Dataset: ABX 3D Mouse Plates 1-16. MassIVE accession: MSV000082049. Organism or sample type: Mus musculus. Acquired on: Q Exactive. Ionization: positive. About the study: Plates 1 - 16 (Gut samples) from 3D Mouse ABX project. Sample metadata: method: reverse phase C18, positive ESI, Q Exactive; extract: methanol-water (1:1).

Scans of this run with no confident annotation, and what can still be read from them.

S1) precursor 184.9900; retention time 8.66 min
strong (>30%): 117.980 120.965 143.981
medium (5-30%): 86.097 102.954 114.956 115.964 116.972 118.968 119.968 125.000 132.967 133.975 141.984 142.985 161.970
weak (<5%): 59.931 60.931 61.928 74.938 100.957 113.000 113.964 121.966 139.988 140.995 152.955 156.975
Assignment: Reads as inorganic or metal-containing ion. Estimated probability 0.80.

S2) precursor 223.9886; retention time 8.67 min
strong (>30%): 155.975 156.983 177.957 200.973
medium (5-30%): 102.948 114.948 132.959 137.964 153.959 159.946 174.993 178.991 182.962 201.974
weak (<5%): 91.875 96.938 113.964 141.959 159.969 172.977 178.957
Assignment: Reads as inorganic or metal-containing ion. Estimated probability 0.80.

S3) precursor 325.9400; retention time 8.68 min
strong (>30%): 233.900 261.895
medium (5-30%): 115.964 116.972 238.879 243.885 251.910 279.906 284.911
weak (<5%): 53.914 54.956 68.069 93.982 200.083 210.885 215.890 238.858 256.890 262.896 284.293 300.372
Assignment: Reads as inorganic or metal-containing ion. Estimated probability 0.80.

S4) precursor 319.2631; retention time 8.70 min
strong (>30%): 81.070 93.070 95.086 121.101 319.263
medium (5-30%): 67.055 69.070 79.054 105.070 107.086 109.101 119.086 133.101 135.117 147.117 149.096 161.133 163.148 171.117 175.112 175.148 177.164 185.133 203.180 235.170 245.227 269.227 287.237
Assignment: A weak lead: FA 20:3;O methyl ester, C21H36O3, [M+H-H2O]+. Estimated probability 0.74.
Fragment ions: 67.055 C5H7+; 69.070 C5H9+; 79.054 C6H7+; 81.070 C6H9+; 93.070 C7H9+; 95.086 C7H11+; 105.070 C8H9+; 107.086 C8H11+; 109.101 C8H13+; 119.086 C9H11+; 121.101 C9H13+; 133.101 C10H13+; 135.117 C10H15+; 147.117 C11H15+; 149.096 C10H13O+; 161.133 C12H17+; 163.148 C12H19+; 171.117 C13H15+; 175.112 C12H15O+; 175.148 C13H19+; 177.164 C13H21+; 203.180 C15H23+; 235.170 C15H23O2+ (C6H12 lost); 245.227 C18H29+ (C3H6O2 lost); 269.227 C20H29+ (CH6O2 lost); 287.237 C20H31O+ (CH4O lost); 319.263 precursor

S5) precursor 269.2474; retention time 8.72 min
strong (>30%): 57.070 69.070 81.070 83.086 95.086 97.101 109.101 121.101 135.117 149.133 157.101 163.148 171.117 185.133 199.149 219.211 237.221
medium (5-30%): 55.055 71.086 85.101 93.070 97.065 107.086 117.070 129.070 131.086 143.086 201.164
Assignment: Composition C17H33O2+; not identified further. Estimated probability 1.00.
Fragment ions: 55.055 C4H7+; 57.070 C4H9+; 69.070 C5H9+; 71.086 C5H11+; 81.070 C6H9+; 83.086 C6H11+; 85.101 C6H13+; 93.070 C7H9+; 95.086 C7H11+; 97.065 C6H9O+; 97.101 C7H13+; 107.086 C8H11+; 109.101 C8H13+; 121.101 C9H13+; 135.117 C10H15+; 219.211 C16H27+ (CH6O2 lost); 237.221 C16H29O+ (CH4O lost)

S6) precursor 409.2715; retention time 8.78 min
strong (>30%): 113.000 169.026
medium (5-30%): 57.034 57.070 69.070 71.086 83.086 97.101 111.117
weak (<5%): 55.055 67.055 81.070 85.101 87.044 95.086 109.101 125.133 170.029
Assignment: C20H42O6P+; most likely C20H41O6P as [M+H]+. No structure assigned. Estimated probability 0.90.
Structure candidates for C20H41O6P [M+H]+, most likely first: CCCCCCCCCCCCCCCC1OCC(COP(=O)(O)OC)O1 (in silico) (0.19); not listed (0.81)
Fragment ions: 57.034 C3H5O+; 57.070 C4H9+; 69.070 C5H9+; 71.086 C5H11+; 81.070 C6H9+; 83.086 C6H11+; 85.101 C6H13+; 95.086 C7H11+; 97.101 C7H13+; 111.117 C8H15+; 113.000 CH6O4P+; 169.026 C4H10O5P+

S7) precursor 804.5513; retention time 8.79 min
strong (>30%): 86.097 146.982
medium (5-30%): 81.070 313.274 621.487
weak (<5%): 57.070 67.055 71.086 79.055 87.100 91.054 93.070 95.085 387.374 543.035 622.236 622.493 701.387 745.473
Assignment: A weak lead: PC 36:4, C44H80NO8P, [M+Na]+. Estimated probability 0.58.
Fragment ions: 57.070 C4H9+; 67.055 C5H7+; 71.086 C5H11+; 81.070 C6H9+; 86.097 C5H12N+; 95.085 C7H11+; 146.982 C2H5NaO4P+; 313.274 C19H37O3+

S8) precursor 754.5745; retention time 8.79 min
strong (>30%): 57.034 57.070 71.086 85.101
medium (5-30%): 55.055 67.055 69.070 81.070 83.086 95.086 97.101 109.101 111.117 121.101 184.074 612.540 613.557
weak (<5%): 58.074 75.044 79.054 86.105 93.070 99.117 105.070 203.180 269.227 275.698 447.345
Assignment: Tentative composition C43H81NO7P+. Estimated probability 0.86.
Fragment ions: 55.055 C4H7+; 57.034 C3H5O+; 57.070 C4H9+; 67.055 C5H7+; 69.070 C5H9+; 71.086 C5H11+; 81.070 C6H9+; 83.086 C6H11+; 85.101 C6H13+; 93.070 C7H9+; 95.086 C7H11+; 97.101 C7H13+; 109.101 C8H13+; 111.117 C8H15+; 121.101 C9H13+; 184.074 C5H15NO4P+; 613.557 C41H73O3+

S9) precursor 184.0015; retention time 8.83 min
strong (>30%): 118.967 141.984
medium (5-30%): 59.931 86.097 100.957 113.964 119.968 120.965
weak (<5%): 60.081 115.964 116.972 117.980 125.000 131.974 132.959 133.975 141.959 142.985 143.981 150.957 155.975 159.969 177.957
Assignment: Reads as inorganic or metal-containing ion. Estimated probability 0.80.

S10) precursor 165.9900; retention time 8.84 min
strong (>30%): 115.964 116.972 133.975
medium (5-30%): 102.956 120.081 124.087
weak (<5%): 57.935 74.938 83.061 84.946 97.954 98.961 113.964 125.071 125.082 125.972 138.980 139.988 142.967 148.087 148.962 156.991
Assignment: Reads as inorganic or metal-containing ion. Estimated probability 0.80.

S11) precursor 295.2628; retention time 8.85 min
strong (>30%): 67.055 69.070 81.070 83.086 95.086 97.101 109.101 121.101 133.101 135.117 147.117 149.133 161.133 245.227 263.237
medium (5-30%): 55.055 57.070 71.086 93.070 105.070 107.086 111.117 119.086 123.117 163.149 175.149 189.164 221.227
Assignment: A weak lead: FA 18:1;O methyl ester, C19H36O3, [M+H-H2O]+. Estimated probability 0.66.
Fragment ions: 55.055 C4H7+; 57.070 C4H9+; 67.055 C5H7+; 69.070 C5H9+; 71.086 C5H11+; 81.070 C6H9+; 83.086 C6H11+; 93.070 C7H9+; 95.086 C7H11+; 97.101 C7H13+; 105.070 C8H9+; 107.086 C8H11+; 109.101 C8H13+; 111.117 C8H15+; 119.086 C9H11+; 121.101 C9H13+; 123.117 C9H15+; 133.101 C10H13+; 135.117 C10H15+; 147.117 C11H15+; 149.133 C11H17+; 161.133 C12H17+; 163.149 C12H19+; 221.227 C16H29+ (C3H6O2 lost); 245.227 C18H29+ (CH6O2 lost); 263.237 C18H31O+ (CH4O lost)

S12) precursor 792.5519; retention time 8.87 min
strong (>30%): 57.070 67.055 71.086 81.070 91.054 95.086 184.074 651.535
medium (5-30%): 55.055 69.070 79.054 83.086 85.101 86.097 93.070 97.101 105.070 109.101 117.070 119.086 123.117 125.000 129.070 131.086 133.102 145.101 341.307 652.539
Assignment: Tentative composition C45H79NO8P+. Estimated probability 0.85.
Fragment ions: 55.055 C4H7+; 57.070 C4H9+; 67.055 C5H7+; 69.070 C5H9+; 71.086 C5H11+; 79.054 C6H7+; 81.070 C6H9+; 83.086 C6H11+; 85.101 C6H13+; 86.097 C5H12N+; 91.054 C7H7+; 93.070 C7H9+; 95.086 C7H11+; 97.101 C7H13+; 105.070 C8H9+; 109.101 C8H13+; 117.070 C9H9+; 119.086 C9H11+; 123.117 C9H15+; 125.000 C2H6O4P+; 129.070 C10H9+; 131.086 C10H11+; 133.102 C10H13+; 145.101 C11H13+; 184.074 C5H15NO4P+; 341.307 C21H41O3+; 651.535 C43H71O4+

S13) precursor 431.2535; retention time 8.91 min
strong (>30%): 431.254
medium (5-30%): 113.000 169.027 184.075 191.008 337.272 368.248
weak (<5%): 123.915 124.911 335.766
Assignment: C20H41NaO6P+; most likely C20H41O6P as [M+Na]+. No structure assigned. This ion alone may not settle the call. Estimated probability 0.83.
Fragment ions: 191.008 C4H9NaO5P+; 337.272 C19H38NaO3+ (CH3O3P lost); 431.254 precursor

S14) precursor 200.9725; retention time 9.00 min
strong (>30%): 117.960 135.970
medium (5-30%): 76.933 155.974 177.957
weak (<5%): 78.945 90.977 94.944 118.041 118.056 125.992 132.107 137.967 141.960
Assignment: Reads as inorganic or metal-containing ion. Estimated probability 0.80.

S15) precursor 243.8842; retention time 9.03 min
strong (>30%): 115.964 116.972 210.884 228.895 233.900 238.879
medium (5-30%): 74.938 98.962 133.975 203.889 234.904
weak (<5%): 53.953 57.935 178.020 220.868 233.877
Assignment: Reads as inorganic or metal-containing ion. Estimated probability 0.80.
